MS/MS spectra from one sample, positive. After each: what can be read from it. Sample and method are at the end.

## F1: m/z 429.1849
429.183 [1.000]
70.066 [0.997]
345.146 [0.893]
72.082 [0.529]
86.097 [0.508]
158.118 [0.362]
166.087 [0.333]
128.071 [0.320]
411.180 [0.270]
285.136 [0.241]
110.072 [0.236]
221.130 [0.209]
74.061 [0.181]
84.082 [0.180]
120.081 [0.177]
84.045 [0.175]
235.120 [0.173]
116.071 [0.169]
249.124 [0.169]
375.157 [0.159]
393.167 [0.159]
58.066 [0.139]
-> Mass differences fit 2 H2O to 393.167, C6H12O6 to 249.124. Small ions: 158.118 C8H16NO2+, 128.071 C6H10NO2+, 120.081 C8H10N+, 116.071 C5H10NO2+, 110.072 C5H8N3+, 86.097 C5H12N+, 84.082 C5H10N+, 84.045 C4H6NO+, 72.082 C4H10N+, 70.066 C4H8N+. Commonly read as 120.081 (phenylalanine immonium), 110.072 (histidine immonium), 86.097 (leucine or isoleucine immonium), though other structures fit. RT 6.4 min.

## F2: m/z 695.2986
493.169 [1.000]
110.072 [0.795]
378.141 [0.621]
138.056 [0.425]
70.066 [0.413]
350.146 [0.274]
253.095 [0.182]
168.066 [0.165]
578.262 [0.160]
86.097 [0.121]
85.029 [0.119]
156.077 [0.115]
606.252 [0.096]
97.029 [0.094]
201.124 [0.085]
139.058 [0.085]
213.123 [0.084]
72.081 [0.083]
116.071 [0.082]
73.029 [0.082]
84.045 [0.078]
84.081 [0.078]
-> Formula candidates: C28H47N4O16+ (94% of fragment height). Small ions: 168.066 C8H10NO3+, 156.077 C6H10N3O2+, 138.056 C7H8NO2+, 116.071 C5H10NO2+, 110.072 C5H8N3+, 97.029 C5H5O2+, 86.097 C5H12N+, 85.029 C4H5O2+, 84.081 C5H10N+, 84.045 C4H6NO+, 73.029 C3H5O2+, 72.081 C4H10N+, 70.066 C4H8N+. Commonly read as 110.072 (histidine immonium), 70.066 (proline immonium), though other structures fit. RT 6.4 min.

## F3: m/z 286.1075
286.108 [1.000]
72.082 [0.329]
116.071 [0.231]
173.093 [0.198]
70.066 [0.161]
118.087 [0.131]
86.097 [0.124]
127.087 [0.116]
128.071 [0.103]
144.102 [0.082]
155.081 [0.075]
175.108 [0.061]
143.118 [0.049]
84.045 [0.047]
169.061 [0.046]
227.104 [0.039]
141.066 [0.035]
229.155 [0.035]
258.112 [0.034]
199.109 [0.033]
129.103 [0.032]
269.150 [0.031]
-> Small ions: 144.102 C7H14NO2+, 143.118 C7H15N2O+, 141.066 C6H9N2O2+, 129.103 C6H13N2O+, 128.071 C6H10NO2+, 127.087 C6H11N2O+, 118.087 C5H12NO2+, 116.071 C5H10NO2+, 86.097 C5H12N+, 84.045 C4H6NO+, 72.082 C4H10N+, 70.066 C4H8N+. Commonly read as 86.097 (leucine or isoleucine immonium), 70.066 (proline immonium), though other structures fit. RT 6.4 min.

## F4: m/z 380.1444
179.071 [1.000] <C10H11O3+>
161.060 [0.596] <C10H9O2+>
272.104 [0.422] <C14H14N3O3+>
120.081 [0.347] <C8H10N+>
362.129 [0.291]
344.124 [0.271]
219.150 [0.256] <C13H19N2O+>
72.082 [0.208] <C4H10N+>
70.066 [0.160] <C4H8N+>
110.072 [0.128] <C5H8N3+>
130.087 [0.087] <C6H12NO2+>
133.065 [0.085] <C9H9O+>
314.114 [0.074] <C16H16N3O4+>
290.115 [0.074] <C14H16N3O4+>
86.097 [0.064] <C5H12N+>
116.071 [0.063] <C5H10NO2+>
115.055 [0.050] <C9H7+>
334.138 [0.050]
117.070 [0.047] <C9H9+>
163.075 [0.044]
81.034 [0.043] <C5H5O+>
326.112 [0.042]
-> Best ion formula, uncertain: C17H22N3O7+. Confidence 0.51. RT 6.4 min.

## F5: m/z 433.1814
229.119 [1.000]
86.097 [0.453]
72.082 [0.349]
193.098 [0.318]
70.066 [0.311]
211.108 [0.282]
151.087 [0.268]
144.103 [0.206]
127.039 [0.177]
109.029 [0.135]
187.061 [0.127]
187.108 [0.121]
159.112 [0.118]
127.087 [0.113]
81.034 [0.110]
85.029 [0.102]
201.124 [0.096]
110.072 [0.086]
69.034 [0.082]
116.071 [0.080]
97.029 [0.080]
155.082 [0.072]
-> Formula candidates: C18H29N2O10+ (93% of fragment height). Under C18H29N2O10+: peaks explained: 229.119 C10H17N2O4+, 211.108 C10H15N2O3+, 201.124 C9H17N2O3+, 193.098 C10H13N2O2+, 187.108 C8H15N2O3+, 187.061 C8H11O5+, 155.082 C7H11N2O2+, 151.087 C8H11N2O+, 144.103 C7H14NO2+, 127.087 C6H11N2O+, 127.039 C6H7O3+, 116.071 C5H10NO2+, 109.029 C6H5O2+, 97.029 C5H5O2+, 86.097 C5H12N+, 85.029 C4H5O2+, 81.034 C5H5O+, 72.082 C4H10N+, 70.066 C4H8N+, 69.034 C4H5O+. RT 6.4 min.

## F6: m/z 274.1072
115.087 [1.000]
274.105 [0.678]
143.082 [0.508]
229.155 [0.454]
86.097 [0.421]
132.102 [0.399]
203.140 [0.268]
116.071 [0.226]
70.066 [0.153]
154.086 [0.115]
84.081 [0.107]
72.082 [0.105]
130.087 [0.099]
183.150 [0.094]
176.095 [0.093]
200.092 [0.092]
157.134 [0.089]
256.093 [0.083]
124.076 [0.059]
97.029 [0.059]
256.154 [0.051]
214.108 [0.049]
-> Small ions: 157.134 C8H17N2O+, 143.082 C6H11N2O2+, 132.102 C6H14NO2+, 130.087 C6H12NO2+, 124.076 C7H10NO+, 116.071 C5H10NO2+, 115.087 C5H11N2O+, 97.029 C5H5O2+, 86.097 C5H12N+, 84.081 C5H10N+, 72.082 C4H10N+, 70.066 C4H8N+. Commonly read as 86.097 (leucine or isoleucine immonium), 70.066 (proline immonium), though other structures fit. RT 6.4 min.

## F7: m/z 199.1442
199.144 [1.000] <C10H19N2O2+ (precursor)>
153.139 [0.240] <C9H17N2+>
154.087 [0.088] <C8H12NO2+>
158.003 [0.078]
106.993 [0.061]
181.098 [0.050]
125.003 [0.036]
72.082 [0.032] <C4H10N+>
151.087 [0.029] <C8H11N2O+>
86.097 [0.029] <C5H12N+>
153.103 [0.024] <C8H13N2O+>
163.087 [0.022]
139.087 [0.021] <C7H11N2O+>
181.134 [0.016] <C10H17N2O+>
70.066 [0.015] <C4H8N+>
125.072 [0.013] <C6H9N2O+>
176.014 [0.013]
135.092 [0.009]
85.077 [0.008]
128.951 [0.008]
74.097 [0.006]
100.076 [0.005]
-> C10H19N2O2+; most likely C10H18N2O2 as [M+H]+. No structure assigned. Confidence 0.74. RT 6.4 min.

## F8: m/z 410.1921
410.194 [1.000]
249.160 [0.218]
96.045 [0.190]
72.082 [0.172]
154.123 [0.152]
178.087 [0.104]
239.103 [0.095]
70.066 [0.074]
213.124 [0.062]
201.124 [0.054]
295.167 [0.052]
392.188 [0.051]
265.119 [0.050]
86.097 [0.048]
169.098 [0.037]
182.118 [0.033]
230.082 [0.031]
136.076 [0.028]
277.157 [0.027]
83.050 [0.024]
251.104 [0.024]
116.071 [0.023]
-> Formula candidates: C19H28N3O7+ (96% of fragment height). Top candidate: [M+H]+ of C19H27N3O7. Under C19H28N3O7+: fragment formulas: 295.167 C15H23N2O4+, 277.157 C15H21N2O3+, 265.119 C13H17N2O4+, 251.104 C12H15N2O4+, 249.160 C14H21N2O2+, 239.103 C11H15N2O4+, 230.082 C13H12NO3+, 213.124 C10H17N2O3+, 201.124 C9H17N2O3+, 182.118 C10H16NO2+, 178.087 C10H12NO2+, 169.098 C8H13N2O2+, 154.123 C9H16NO+, 136.076 C8H10NO+, 116.071 C5H10NO2+, 96.045 C5H6NO+, 86.097 C5H12N+, 83.050 C5H7O+, 72.082 C4H10N+, 70.066 C4H8N+. RT 6.4 min.

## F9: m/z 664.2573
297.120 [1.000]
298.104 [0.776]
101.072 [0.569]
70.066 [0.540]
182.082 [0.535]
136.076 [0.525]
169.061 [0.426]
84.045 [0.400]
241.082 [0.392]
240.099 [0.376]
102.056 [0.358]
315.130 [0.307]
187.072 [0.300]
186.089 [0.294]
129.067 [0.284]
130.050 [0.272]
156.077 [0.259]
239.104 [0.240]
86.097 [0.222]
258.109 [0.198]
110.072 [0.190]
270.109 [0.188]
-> Small ions: 169.061 C7H9N2O3+, 156.077 C6H10N3O2+, 136.076 C8H10NO+, 130.050 C5H8NO3+, 129.067 C5H9N2O2+, 110.072 C5H8N3+, 102.056 C4H8NO2+, 101.072 C4H9N2O+, 84.045 C4H6NO+, 70.066 C4H8N+. Commonly read as 136.076 (tyrosine immonium), 110.072 (histidine immonium), 84.045 (glutamate or glutamine fragment), though other structures fit. RT 6.4 min.

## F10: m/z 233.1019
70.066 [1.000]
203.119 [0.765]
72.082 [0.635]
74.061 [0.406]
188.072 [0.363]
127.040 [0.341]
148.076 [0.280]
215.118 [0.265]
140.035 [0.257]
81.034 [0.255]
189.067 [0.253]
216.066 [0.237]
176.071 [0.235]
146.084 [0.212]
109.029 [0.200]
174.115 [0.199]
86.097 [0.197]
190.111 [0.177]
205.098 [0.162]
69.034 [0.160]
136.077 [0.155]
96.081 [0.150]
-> Small ions: 148.076 C9H10NO+, 136.077 C8H10NO+, 127.040 C6H7O3+, 96.081 C6H10N+, 86.097 C5H12N+, 81.034 C5H5O+, 74.061 C3H8NO+, 72.082 C4H10N+, 70.066 C4H8N+, 69.034 C4H5O+. Commonly read as 136.077 (tyrosine immonium), 86.097 (leucine or isoleucine immonium), 70.066 (proline immonium), though other structures fit. RT 6.4 min.

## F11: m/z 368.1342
96.045 [1.000] <C5H6NO+>
235.145 [0.773]
251.140 [0.771]
70.066 [0.623] <C4H8N+>
221.129 [0.590]
368.136 [0.558] <C17H22NO8+ (precursor)>
136.040 [0.536] <C7H6NO2+>
110.072 [0.503]
140.107 [0.377] <C8H14NO+>
206.082 [0.370] <C11H12NO3+>
86.097 [0.328] <C5H12N+>
156.078 [0.312]
225.160 [0.273]
305.114 [0.270]
350.165 [0.221]
168.103 [0.210] <C9H14NO2+>
350.119 [0.195]
72.082 [0.193] <C4H10N+>
351.159 [0.188]
213.099 [0.187] <C7H17O7+>
281.152 [0.184]
273.146 [0.175]
-> Best ion formula, uncertain: C17H22NO8+. Another ion of the same compound would help confirm this. Confidence 0.83. RT 6.4 min.

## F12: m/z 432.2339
144.102 [1.000] <C7H14NO2+>
70.066 [0.237] <C4H8N+>
86.097 [0.235] <C5H12N+>
158.118 [0.163] <C8H16NO2+>
229.119 [0.147] <C10H17N2O4+>
72.082 [0.142] <C4H10N+>
257.186 [0.136] <C13H25N2O3+>
414.169 [0.122]
110.072 [0.109] <C5H8N3+>
221.129 [0.092] <C12H17N2O2+>
156.078 [0.082] <C6H10N3O2+>
116.071 [0.074] <C5H10NO2+>
84.081 [0.064] <C5H10N+>
81.034 [0.057] <C5H5O+>
269.151 [0.054] <C13H21N2O4+>
84.045 [0.054] <C4H6NO+>
432.240 [0.051] <C19H34N3O8+ (precursor)>
85.029 [0.045] <C4H5O2+>
211.109 [0.044] <C10H15N2O3+>
130.087 [0.042] <C6H12NO2+>
127.039 [0.040] <C6H7O3+>
148.061 [0.040]
-> C19H34N3O8+; most likely C19H33N3O8 as [M+H]+. No structure assigned. Confidence 0.72. RT 6.4 min.

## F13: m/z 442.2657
70.066 [1.000] <C4H8N+>
72.082 [0.476] <C4H10N+>
183.150 [0.443] <C10H19N2O+>
86.097 [0.399] <C5H12N+>
211.145 [0.379] <C11H19N2O2+>
110.072 [0.271] <C5H8N3+>
424.221 [0.261]
116.071 [0.250] <C5H10NO2+>
282.181 [0.231]
185.166 [0.200] <C10H21N2O+>
231.098 [0.193] <C9H15N2O5+>
156.077 [0.184] <C6H10N3O2+>
84.045 [0.145] <C4H6NO+>
177.055 [0.140] <C10H9O3+>
200.093 [0.130]
81.034 [0.129] <C5H5O+>
143.082 [0.123] <C6H11N2O2+>
197.128 [0.123] <C8H15N5O+•>
196.061 [0.122] <C9H10NO4+>
84.081 [0.122] <C5H10N+>
227.103 [0.122] <C10H15N2O4+>
166.050 [0.106] <C8H8NO3+>
-> Best ion formula, uncertain: C20H36N5O6+. Confidence 0.57. RT 6.4 min.

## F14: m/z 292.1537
292.155 [1.000] <C16H22NO4+ (precursor)>
70.066 [0.045] <C4H8N+>
274.145 [0.039] <C16H20NO3+>
274.109 [0.029]
72.082 [0.023] <C4H10N+>
228.139 [0.023] <C15H18NO+>
222.075 [0.021]
116.071 [0.021] <C5H10NO2+>
114.055 [0.019] <C5H8NO2+>
194.118 [0.019] <C11H16NO2+>
96.045 [0.016] <C5H6NO+>
86.097 [0.016] <C5H12N+>
256.097 [0.016]
246.151 [0.015]
232.133 [0.015] <C14H18NO2+>
81.034 [0.014] <C5H5O+>
274.072 [0.014]
84.045 [0.013] <C4H6NO+>
162.091 [0.012] <C10H12NO+>
182.082 [0.012] <C9H12NO3+>
111.045 [0.012] <C6H7O2+>
73.036 [0.011]
-> Best ion formula, uncertain: C16H22NO4+. Confidence 0.87. RT 6.4 min.

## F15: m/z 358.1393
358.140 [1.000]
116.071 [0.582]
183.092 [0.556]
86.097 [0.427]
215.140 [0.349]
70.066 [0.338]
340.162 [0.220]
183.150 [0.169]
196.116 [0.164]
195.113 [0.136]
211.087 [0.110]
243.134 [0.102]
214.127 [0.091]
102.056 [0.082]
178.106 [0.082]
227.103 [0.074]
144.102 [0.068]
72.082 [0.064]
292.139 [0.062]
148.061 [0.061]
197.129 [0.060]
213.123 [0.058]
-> Formula candidates: C18H20N3O5+ (67% of fragment height). Top candidate: [M+H]+ of C18H19N3O5. Under C18H20N3O5+: fragment formulas: 227.103 C10H15N2O4+, 211.087 C13H11N2O+, 195.113 C10H15N2O2+, 183.092 C12H11N2+, 148.061 C5H10NO4+, 144.102 C7H14NO2+, 116.071 C5H10NO2+, 102.056 C4H8NO2+, 86.097 C5H12N+, 72.082 C4H10N+, 70.066 C4H8N+. RT 6.4 min.

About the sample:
Source given for the study: cereal vinegar sediment (food)
MS platform: Q Exactive HF-X
Preparation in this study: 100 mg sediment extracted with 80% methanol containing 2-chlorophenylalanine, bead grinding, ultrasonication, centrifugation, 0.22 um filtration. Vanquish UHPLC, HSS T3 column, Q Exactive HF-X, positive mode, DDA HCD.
Method: positive mode, HSS T3, Q Exactive HF-X
Extract: 80% methanol
Material: cereal vinegar sediment
Project: LC-MS raw data for cereal vinegar sediments
Repository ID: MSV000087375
